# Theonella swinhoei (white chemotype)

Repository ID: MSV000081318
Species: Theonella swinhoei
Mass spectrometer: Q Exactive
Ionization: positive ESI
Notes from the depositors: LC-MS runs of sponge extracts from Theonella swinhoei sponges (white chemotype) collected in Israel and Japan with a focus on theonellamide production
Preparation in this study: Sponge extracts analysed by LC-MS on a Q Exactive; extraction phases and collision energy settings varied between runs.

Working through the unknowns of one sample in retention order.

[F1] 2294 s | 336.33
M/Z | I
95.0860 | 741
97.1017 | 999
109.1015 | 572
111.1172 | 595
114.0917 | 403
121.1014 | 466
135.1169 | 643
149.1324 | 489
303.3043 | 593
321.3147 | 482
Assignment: By mass alone: 135.1169 C10H15+, 121.1014 C9H13+, 114.0917 C6H12NO+, 111.1172 C8H15+, 109.1015 C8H13+, 97.1017 C7H13+, 95.0860 C7H11+. No confident formula. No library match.

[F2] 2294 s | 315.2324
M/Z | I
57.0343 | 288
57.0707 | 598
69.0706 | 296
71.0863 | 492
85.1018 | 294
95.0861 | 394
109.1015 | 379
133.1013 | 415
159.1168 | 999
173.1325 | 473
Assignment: By mass alone: 133.1013 C10H13+, 109.1015 C8H13+, 95.0861 C7H11+, 85.1018 C6H13+, 71.0863 C5H11+, 69.0706 C5H9+, 57.0707 C4H9+, 57.0343 C3H5O+. No confident formula. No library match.

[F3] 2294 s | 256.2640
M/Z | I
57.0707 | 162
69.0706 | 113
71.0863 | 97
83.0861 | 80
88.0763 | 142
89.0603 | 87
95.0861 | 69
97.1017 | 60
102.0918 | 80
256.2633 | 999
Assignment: By mass alone: 102.0918 C5H12NO+, 97.1017 C7H13+, 88.0763 C4H10NO+, 83.0861 C6H11+, 71.0863 C5H11+, 69.0706 C5H9+, 57.0707 C4H9+. No confident formula. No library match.

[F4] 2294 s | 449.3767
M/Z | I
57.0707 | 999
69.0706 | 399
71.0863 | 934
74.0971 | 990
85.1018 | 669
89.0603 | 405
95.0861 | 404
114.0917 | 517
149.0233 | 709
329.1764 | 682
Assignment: By mass alone: 114.0917 C6H12NO+, 95.0861 C7H11+, 89.0603 C4H9O2+, 85.1018 C6H13+, 74.0971 C4H12N+, 71.0863 C5H11+, 69.0706 C5H9+, 57.0707 C4H9+. No confident formula. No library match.

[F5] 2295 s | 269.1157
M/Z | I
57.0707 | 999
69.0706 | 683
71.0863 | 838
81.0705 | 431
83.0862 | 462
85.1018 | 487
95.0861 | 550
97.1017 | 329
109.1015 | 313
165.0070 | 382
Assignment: By mass alone: 109.1015 C8H13+, 97.1017 C7H13+, 95.0861 C7H11+, 85.1018 C6H13+, 83.0862 C6H11+, 81.0705 C6H9+, 71.0863 C5H11+, 69.0706 C5H9+, 57.0707 C4H9+. No confident formula. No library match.

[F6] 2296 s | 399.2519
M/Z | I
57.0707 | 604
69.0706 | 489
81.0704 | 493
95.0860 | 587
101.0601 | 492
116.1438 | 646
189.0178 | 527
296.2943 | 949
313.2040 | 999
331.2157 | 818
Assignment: By mass alone: 116.1438 C7H18N+, 101.0601 C5H9O2+, 95.0860 C7H11+, 81.0704 C6H9+, 69.0706 C5H9+, 57.0707 C4H9+. No confident formula. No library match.

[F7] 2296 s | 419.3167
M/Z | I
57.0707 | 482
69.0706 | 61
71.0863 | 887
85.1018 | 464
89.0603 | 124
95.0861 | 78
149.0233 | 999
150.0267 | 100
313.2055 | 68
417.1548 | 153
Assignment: By mass alone: 95.0861 C7H11+, 89.0603 C4H9O2+, 85.1018 C6H13+, 71.0863 C5H11+, 69.0706 C5H9+, 57.0707 C4H9+. No confident formula. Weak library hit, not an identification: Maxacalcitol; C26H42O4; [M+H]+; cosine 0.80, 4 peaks.

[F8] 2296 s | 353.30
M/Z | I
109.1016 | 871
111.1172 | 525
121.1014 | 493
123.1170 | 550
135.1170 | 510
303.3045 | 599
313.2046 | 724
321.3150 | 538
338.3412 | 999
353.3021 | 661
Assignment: By mass alone: 135.1170 C10H15+, 123.1170 C9H15+, 121.1014 C9H13+, 111.1172 C8H15+, 109.1016 C8H13+. No confident formula. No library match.

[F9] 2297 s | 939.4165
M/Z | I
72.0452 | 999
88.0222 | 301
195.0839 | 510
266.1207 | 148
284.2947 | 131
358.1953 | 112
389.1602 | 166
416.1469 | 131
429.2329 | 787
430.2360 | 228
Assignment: By mass alone: 72.0452 C3H6NO+. No confident formula. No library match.

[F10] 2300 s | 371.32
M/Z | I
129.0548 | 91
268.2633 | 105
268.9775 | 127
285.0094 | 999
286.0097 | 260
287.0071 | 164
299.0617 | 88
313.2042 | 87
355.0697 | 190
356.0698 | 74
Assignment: By mass alone: 129.0548 C6H9O3+. No confident formula. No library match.

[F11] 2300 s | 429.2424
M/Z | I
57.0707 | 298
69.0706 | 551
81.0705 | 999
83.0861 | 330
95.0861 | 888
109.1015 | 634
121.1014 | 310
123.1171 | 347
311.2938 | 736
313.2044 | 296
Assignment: By mass alone: 123.1171 C9H15+, 121.1014 C9H13+, 109.1015 C8H13+, 95.0861 C7H11+, 83.0861 C6H11+, 81.0705 C6H9+, 69.0706 C5H9+, 57.0707 C4H9+. No confident formula. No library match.

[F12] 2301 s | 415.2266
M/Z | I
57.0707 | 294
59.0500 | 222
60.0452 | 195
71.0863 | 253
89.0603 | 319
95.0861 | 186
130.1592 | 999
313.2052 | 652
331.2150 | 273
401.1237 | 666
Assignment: By mass alone: 130.1592 C8H20N+, 95.0861 C7H11+, 89.0603 C4H9O2+, 71.0863 C5H11+, 60.0452 C2H6NO+, 59.0500 C3H7O+. No confident formula. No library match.

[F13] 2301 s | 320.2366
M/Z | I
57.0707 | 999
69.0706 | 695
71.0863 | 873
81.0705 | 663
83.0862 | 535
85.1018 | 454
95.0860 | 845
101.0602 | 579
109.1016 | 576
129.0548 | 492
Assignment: By mass alone: 109.1016 C8H13+, 101.0602 C5H9O2+, 95.0860 C7H11+, 85.1018 C6H13+, 83.0862 C6H11+, 81.0705 C6H9+, 71.0863 C5H11+, 69.0706 C5H9+, 57.0707 C4H9+. No confident formula. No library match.

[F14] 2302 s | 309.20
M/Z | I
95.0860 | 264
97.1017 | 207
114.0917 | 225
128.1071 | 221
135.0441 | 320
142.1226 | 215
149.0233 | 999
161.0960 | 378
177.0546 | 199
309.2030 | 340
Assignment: By mass alone: 128.1071 C7H14NO+, 114.0917 C6H12NO+, 97.1017 C7H13+, 95.0860 C7H11+. No confident formula. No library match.

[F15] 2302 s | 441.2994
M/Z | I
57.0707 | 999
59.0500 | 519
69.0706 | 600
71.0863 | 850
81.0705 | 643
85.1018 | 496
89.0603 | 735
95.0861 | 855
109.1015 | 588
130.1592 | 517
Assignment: By mass alone: 130.1592 C8H20N+, 109.1015 C8H13+, 95.0861 C7H11+, 89.0603 C4H9O2+, 85.1018 C6H13+, 81.0705 C6H9+, 71.0863 C5H11+, 69.0706 C5H9+, 59.0500 C3H7O+, 57.0707 C4H9+. No confident formula. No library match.

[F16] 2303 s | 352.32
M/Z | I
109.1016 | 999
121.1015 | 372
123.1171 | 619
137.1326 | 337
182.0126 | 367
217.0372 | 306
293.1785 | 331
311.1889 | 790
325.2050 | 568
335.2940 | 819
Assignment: By mass alone: 137.1326 C10H17+, 123.1171 C9H15+, 121.1015 C9H13+, 109.1016 C8H13+. No confident formula. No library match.

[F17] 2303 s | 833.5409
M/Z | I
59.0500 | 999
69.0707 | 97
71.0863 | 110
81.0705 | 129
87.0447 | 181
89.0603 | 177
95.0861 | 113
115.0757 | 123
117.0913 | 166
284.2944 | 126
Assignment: By mass alone: 117.0913 C6H13O2+, 115.0757 C6H11O2+, 95.0861 C7H11+, 89.0603 C4H9O2+, 87.0447 C4H7O2+, 81.0705 C6H9+, 71.0863 C5H11+, 69.0707 C5H9+, 59.0500 C3H7O+. No confident formula. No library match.

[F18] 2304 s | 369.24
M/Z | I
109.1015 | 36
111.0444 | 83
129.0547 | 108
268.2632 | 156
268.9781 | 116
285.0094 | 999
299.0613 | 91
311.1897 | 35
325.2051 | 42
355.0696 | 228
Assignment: Reads as siloxane background ion. Estimated probability 0.95.

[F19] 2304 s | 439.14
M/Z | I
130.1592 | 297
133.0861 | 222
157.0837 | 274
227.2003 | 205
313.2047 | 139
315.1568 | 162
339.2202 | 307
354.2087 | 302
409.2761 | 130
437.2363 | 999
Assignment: By mass alone: 133.0861 C6H13O3+, 130.1592 C8H20N+. No confident formula. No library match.

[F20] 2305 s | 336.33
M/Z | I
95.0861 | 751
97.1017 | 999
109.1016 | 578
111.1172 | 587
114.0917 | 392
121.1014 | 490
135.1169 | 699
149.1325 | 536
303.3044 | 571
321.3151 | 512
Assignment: By mass alone: 135.1169 C10H15+, 121.1014 C9H13+, 114.0917 C6H12NO+, 111.1172 C8H15+, 109.1016 C8H13+, 97.1017 C7H13+, 95.0861 C7H11+. No confident formula. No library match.

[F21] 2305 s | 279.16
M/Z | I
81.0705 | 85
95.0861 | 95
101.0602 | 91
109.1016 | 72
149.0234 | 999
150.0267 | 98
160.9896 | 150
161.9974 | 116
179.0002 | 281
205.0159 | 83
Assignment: By mass alone: 109.1016 C8H13+, 101.0602 C5H9O2+, 95.0861 C7H11+, 81.0705 C6H9+. No confident formula. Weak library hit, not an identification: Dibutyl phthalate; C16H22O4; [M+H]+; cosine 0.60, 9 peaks.

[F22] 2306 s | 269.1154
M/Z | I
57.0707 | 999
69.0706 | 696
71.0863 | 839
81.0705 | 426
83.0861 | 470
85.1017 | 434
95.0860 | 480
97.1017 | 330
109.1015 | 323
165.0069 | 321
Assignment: By mass alone: 109.1015 C8H13+, 97.1017 C7H13+, 95.0860 C7H11+, 85.1017 C6H13+, 83.0861 C6H11+, 81.0705 C6H9+, 71.0863 C5H11+, 69.0706 C5H9+, 57.0707 C4H9+. No confident formula. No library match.

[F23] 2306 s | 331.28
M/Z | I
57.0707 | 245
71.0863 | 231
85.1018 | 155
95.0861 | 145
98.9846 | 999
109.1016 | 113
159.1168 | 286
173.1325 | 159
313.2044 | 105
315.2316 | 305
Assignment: By mass alone: 109.1016 C8H13+, 95.0861 C7H11+, 85.1018 C6H13+, 71.0863 C5H11+, 57.0707 C4H9+. No confident formula. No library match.

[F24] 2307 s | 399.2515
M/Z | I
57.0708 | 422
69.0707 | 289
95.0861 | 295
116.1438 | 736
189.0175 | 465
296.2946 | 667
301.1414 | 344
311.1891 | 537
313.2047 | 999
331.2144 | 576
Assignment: By mass alone: 116.1438 C7H18N+, 95.0861 C7H11+, 69.0707 C5H9+. No confident formula. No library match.

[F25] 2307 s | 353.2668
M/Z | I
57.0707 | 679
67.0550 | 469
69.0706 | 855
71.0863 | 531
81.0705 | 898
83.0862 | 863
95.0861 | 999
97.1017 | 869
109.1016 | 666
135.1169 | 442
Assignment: By mass alone: 135.1169 C10H15+, 109.1016 C8H13+, 97.1017 C7H13+, 95.0861 C7H11+, 83.0862 C6H11+, 81.0705 C6H9+, 71.0863 C5H11+, 69.0706 C5H9+, 67.0550 C5H7+. No confident formula. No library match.

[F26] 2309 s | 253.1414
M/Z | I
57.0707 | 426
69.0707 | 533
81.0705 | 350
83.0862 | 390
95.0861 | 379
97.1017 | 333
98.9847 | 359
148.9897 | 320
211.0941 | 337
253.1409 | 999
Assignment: By mass alone: 97.1017 C7H13+, 95.0861 C7H11+, 83.0862 C6H11+, 81.0705 C6H9+, 69.0707 C5H9+, 57.0707 C4H9+. No confident formula. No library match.

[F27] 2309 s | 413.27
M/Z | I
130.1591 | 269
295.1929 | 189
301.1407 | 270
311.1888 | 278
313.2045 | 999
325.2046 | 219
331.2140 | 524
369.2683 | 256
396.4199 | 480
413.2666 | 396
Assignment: By mass alone: 130.1591 C8H20N+. No confident formula. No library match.

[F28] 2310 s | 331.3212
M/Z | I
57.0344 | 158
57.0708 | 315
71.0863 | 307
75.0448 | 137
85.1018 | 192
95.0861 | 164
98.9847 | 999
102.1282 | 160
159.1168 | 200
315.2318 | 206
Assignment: By mass alone: 102.1282 C6H16N+, 95.0861 C7H11+, 85.1018 C6H13+, 75.0448 C3H7O2+, 71.0863 C5H11+. No confident formula. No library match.

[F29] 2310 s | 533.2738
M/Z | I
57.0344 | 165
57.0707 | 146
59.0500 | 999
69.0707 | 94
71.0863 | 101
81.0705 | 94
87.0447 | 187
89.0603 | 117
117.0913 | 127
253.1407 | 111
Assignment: By mass alone: 117.0913 C6H13O2+, 89.0603 C4H9O2+, 87.0447 C4H7O2+, 81.0705 C6H9+, 71.0863 C5H11+, 69.0707 C5H9+, 59.0500 C3H7O+, 57.0707 C4H9+. No confident formula. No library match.

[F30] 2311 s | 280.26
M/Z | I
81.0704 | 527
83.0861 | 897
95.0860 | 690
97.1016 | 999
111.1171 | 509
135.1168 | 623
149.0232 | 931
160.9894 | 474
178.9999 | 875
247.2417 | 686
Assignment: No confident formula. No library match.
